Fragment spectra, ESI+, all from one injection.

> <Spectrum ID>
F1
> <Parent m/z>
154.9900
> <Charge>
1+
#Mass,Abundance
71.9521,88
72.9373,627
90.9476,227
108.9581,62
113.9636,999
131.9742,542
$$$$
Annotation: Likely inorganic or metal-containing ion. Eluted at 3.7 min.

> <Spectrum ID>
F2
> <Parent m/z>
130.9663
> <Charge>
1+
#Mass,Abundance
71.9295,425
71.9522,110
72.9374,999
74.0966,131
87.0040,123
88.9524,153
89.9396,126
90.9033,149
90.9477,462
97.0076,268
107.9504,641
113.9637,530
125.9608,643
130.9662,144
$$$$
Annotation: Likely inorganic or metal-containing ion. Eluted at 3.7 min.

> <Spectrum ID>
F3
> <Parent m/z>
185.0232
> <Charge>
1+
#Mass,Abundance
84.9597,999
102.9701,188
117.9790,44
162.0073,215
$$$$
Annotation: Likely calcium adduct ion: CaC5H9N2O3+. A better scan would help confirm this. Eluted at 3.7 min.

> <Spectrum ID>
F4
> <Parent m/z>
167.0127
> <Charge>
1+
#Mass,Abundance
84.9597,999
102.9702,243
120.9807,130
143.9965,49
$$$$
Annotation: Likely inorganic or metal-containing ion. Eluted at 3.7 min.

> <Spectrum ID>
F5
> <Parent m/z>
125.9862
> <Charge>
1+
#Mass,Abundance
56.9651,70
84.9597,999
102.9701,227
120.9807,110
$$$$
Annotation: Likely calcium adduct ion: CaC3H4NO2+. Eluted at 3.8 min.

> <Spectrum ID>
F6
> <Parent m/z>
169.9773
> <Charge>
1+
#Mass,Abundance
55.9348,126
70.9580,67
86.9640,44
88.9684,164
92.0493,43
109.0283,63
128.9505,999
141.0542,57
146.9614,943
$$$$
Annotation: Likely inorganic or metal-containing ion. Eluted at 3.8 min.

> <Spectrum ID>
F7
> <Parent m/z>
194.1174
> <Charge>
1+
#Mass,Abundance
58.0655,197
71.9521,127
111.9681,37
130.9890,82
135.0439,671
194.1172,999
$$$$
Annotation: C11H16NO2+; most likely C11H16NO2 as [M]+. No structure assigned. Eluted at 4.1 min.
Fragment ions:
- m/z 58.0655 C3H8N+
- m/z 135.0439 C8H7O2+
- m/z 194.1172 precursor
Candidates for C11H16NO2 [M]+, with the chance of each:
- (4-carboxyphenyl)methyl-trimethylazanium, C[N+](C)(C)Cc1ccc(C(=O)O)cc1, p=0.48
- (3-carboxyphenyl)methyl-trimethylazanium, C[N+](C)(C)Cc1cccc(C(=O)O)c1, p=0.03
- other, p=0.49

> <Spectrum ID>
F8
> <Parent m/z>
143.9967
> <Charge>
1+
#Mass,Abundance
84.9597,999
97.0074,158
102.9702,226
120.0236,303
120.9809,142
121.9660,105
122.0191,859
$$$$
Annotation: Likely inorganic or metal-containing ion. A better scan would help confirm this. Eluted at 4.1 min.

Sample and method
MS platform: Q Exactive
This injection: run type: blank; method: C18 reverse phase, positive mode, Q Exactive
Title: ONR Primary - Stool
